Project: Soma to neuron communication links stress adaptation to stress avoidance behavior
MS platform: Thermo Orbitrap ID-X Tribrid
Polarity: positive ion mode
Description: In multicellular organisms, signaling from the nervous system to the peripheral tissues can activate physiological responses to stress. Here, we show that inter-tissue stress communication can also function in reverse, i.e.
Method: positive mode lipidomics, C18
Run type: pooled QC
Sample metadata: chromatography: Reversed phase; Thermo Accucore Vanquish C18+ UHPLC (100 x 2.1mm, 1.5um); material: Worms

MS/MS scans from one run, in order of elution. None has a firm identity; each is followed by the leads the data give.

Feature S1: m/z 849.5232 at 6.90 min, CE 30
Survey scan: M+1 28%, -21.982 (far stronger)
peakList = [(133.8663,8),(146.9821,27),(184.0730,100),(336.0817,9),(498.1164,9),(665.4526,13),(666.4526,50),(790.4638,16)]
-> Composition C48H76NNaO8P+; not identified further. Likely class: Glycerophospholipids. The selected precursor is its M+1 isotope peak. Confidence 0.91.

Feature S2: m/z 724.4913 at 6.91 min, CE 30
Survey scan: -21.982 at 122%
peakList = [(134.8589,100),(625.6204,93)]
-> Tentative composition C40H71NO8P+. A better scan would help confirm this. Some main peaks are unassigned, so the spectrum may be mixed.

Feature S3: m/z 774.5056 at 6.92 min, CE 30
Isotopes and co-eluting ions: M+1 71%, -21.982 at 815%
peakList = [(86.0966,10,"C5H12N+"),(146.9823,26,"C2H5NaO4P+"),(147.1931,7),(149.0444,8,"C5H9O5+"),(184.0729,100),(185.0770,9),(223.0637,12),(285.0096,10),(299.0606,9),(355.0680,32),(359.0289,9),(570.4551,7),(591.4285,9),(592.4426,23),(716.4291,6)]
-> Composition C42H74NNaO8P+; not identified further. Likely class: Glycerophospholipids. A better scan would help confirm this. Confidence 0.96.
